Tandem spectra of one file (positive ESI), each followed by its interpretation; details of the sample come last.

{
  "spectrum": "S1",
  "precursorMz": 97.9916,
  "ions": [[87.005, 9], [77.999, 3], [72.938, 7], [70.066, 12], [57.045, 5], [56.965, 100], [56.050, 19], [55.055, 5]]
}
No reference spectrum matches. No formula scored well. RT = 5.9 min

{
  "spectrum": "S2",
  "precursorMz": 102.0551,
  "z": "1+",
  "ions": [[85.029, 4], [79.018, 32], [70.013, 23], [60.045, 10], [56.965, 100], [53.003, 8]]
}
Ion formula probably C4H8NO2+. Some main peaks are unassigned, so the spectrum may be mixed. RT = 6.0 min

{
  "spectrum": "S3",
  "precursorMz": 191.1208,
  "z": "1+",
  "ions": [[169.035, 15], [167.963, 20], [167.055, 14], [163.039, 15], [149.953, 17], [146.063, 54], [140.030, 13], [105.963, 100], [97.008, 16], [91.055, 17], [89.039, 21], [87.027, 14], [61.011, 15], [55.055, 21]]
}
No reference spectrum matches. No formula scored well. Losses from the precursor: C2H7N to 146.063. Low-mass fragments fit 55.055 C4H7+. RT = 6.1 min

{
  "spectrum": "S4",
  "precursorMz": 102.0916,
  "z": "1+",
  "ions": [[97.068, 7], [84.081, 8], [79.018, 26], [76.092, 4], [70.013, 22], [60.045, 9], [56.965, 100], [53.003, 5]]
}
Ion formula probably C5H12NO+. Another ion of the same compound would help confirm this. Some main peaks are unassigned, so the spectrum may be mixed. RT = 6.1 min

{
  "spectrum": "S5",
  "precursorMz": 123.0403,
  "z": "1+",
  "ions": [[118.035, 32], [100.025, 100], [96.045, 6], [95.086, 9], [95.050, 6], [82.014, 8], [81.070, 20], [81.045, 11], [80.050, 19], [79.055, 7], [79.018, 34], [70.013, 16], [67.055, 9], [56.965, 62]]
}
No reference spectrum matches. No formula scored well. RT = 6.1 min

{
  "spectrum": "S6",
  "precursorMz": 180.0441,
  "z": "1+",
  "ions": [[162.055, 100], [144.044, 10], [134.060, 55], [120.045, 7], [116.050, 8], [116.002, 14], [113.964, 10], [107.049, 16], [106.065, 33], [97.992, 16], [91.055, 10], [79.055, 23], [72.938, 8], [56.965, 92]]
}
Probably not a sample metabolite as such: calcium adduct ion, CaC6H10N3O+. A better scan would help confirm this. RT = 6.2 min

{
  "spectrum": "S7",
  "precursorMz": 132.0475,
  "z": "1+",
  "ions": [[132.045, 4], [122.019, 48], [99.004, 30], [97.008, 16], [89.013, 4], [89.002, 5], [86.097, 14], [80.993, 3], [78.998, 9], [72.045, 3], [68.050, 14, "C4H6N+ loss of CH4OS"], [61.011, 100, "C2H5S+ loss of C3H5NO"], [60.987, 6], [56.965, 7]]
}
Ion formula probably C5H10NOS+. RT = 6.2 min.
Possible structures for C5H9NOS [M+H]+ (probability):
0.42 3-cyanopropyl-methyl-oxidosulfanium, C[S+]([O-])CCCC#N
0.58 something else

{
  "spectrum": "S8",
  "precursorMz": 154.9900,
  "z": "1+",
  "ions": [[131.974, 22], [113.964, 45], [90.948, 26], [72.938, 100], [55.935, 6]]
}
Reads as inorganic or metal-containing ion. RT = 6.3 min

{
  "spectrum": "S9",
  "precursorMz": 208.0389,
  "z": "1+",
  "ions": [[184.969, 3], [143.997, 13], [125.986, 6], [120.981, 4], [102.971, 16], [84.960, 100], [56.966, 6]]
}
Reads as inorganic or metal-containing ion. RT = 6.3 min

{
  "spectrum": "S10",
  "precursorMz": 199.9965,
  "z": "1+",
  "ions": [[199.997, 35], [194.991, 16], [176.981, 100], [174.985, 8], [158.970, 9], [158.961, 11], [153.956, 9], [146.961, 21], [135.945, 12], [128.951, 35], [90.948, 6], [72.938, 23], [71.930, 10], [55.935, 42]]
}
Reads as inorganic or metal-containing ion. RT = 6.4 min

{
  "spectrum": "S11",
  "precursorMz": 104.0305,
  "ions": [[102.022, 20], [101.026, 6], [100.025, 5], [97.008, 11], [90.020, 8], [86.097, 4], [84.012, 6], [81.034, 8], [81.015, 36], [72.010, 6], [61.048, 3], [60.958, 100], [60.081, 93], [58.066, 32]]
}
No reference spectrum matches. No formula scored well. RT = 6.4 min

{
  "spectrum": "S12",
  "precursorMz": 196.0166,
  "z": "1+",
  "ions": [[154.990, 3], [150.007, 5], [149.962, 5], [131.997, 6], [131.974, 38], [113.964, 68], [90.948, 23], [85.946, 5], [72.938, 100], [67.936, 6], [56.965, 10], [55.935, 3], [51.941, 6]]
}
Reads as inorganic or metal-containing ion. RT = 6.5 min

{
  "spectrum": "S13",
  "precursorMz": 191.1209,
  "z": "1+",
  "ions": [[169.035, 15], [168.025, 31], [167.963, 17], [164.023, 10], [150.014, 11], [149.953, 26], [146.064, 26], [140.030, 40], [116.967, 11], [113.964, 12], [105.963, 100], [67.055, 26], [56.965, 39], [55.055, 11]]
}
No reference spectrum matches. No formula scored well. Losses from the precursor: C2H7N to 146.064. Low-mass fragments fit 55.055 C4H7+. RT = 6.5 min

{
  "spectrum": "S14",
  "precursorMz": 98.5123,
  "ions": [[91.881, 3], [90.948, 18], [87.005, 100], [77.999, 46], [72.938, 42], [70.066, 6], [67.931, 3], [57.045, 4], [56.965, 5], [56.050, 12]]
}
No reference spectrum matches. No formula scored well. RT = 6.5 min

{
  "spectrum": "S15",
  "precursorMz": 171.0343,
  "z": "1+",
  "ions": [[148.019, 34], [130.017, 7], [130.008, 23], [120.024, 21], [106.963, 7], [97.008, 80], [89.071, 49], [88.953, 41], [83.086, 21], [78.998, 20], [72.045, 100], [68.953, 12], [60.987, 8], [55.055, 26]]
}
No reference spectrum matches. No formula scored well. Low-mass fragments fit 55.055 C4H7+. RT = 6.5 min

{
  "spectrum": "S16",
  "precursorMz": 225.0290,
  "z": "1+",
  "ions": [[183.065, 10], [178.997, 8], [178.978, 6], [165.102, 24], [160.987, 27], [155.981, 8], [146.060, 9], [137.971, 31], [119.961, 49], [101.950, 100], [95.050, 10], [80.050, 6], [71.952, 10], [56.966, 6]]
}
Reads as inorganic or metal-containing ion. A better scan would help confirm this. RT = 6.6 min

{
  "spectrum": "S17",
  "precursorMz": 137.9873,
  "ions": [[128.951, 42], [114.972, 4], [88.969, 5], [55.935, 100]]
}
Reads as inorganic or metal-containing ion. RT = 6.6 min

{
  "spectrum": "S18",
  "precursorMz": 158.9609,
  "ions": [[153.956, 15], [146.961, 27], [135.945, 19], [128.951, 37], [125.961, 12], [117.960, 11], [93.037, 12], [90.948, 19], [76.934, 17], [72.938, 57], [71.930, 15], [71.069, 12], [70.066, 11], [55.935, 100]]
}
Reads as inorganic or metal-containing ion. RT = 6.6 min

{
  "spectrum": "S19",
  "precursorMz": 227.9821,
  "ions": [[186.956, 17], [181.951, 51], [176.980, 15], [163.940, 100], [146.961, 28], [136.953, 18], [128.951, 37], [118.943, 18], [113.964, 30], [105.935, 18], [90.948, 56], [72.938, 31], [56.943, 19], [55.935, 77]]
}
Reads as inorganic or metal-containing ion. RT = 6.6 min

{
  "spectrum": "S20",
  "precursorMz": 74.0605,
  "ions": [[74.061, 100, "precursor"], [65.883, 1], [62.077, 1], [57.071, 5], [57.034, 8, "C3H5O+ loss of NH3"], [56.050, 22, "C3H6N+ loss of H2O"], [54.002, 1], [50.950, 1]]
}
Ion formula probably C3H8NO+. RT = 6.6 min.
Possible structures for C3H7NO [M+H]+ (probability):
0.15 2-aminoprop-2-en-1-ol, C=C(N)CO
0.11 N-Methylacetamide, CNC(C)=O
0.09 Propanamide, CCC(N)=O
0.08 3-aminoprop-2-en-1-ol, NC=CCO
0.07 Aminoacetone, CC(=O)CN
0.50 something else

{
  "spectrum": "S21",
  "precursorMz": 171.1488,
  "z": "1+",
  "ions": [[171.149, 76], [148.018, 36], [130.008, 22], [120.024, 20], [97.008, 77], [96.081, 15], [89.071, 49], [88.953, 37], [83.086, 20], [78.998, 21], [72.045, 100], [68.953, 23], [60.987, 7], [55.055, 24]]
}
Tentatively 3-Cyclohexyl-1,1-dimethylurea, CN(C)C(=O)NC1CCCCC1 (C9H18N2O, [M+H]+). RT = 6.6 min

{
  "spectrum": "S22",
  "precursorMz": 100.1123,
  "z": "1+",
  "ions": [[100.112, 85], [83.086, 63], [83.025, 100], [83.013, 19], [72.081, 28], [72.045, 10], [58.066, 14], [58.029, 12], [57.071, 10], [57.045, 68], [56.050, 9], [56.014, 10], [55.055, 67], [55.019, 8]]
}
Likely formula C6H13N ([M+H]+, ion C6H14N+). RT = 6.7 min

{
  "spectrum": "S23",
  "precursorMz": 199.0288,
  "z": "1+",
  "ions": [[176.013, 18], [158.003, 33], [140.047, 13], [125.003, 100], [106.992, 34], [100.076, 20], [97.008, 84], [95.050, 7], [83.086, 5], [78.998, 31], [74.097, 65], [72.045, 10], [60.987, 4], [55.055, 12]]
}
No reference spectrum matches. No formula scored well. Low-mass fragments fit 95.050 C6H7O+, 72.045 C3H6NO+, 55.055 C4H7+. RT = 6.7 min

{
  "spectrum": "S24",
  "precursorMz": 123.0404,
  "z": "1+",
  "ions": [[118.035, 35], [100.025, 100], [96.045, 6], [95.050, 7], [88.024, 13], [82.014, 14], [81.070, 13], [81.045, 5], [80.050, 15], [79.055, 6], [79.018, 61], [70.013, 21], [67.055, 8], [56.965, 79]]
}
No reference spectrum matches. No formula scored well. Low-mass fragments fit 67.055 C5H7+. RT = 6.7 min

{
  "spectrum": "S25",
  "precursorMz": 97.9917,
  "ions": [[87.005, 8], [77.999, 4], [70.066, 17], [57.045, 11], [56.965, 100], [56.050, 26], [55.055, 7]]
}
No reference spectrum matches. No formula scored well. RT = 6.8 min

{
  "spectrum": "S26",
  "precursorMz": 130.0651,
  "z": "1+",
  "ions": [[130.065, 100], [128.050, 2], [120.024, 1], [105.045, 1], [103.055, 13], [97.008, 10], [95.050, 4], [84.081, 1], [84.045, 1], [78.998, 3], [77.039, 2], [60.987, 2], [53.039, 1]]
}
Ion formula C9H8N+; adduct and structure open. RT = 6.8 min

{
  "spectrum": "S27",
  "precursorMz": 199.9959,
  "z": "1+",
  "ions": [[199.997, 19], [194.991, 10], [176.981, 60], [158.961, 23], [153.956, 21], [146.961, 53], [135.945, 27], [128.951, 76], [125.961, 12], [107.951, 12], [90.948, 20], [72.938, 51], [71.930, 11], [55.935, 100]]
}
Reads as inorganic or metal-containing ion. RT = 6.8 min

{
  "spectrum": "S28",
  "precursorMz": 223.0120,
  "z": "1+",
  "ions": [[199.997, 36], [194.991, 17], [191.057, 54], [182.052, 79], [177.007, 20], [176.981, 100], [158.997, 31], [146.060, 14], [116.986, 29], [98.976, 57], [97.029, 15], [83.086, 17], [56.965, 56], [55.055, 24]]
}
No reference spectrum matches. No formula scored well. Losses from the precursor: CH2O2 to 177.007, CH2O2 + H2O to 158.997. RT = 6.9 min

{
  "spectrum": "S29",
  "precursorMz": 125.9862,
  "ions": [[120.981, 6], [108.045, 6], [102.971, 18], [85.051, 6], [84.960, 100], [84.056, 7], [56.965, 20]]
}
Probably not a sample metabolite as such: calcium adduct ion, CaC3H4NO2+. RT = 6.9 min

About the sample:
Source: Arabidopsis thaliana
Instrument: Q Exactive
Method: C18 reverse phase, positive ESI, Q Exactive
Genotype: sulfotransferase 2a mutant
Treatment: wounding
Time: 3 h after wounding
Material: leaves
Setting: ambient light
Extract: methanol-water (1:1)
Study: Athaliana WT mutant 0-6h positive mode
Repository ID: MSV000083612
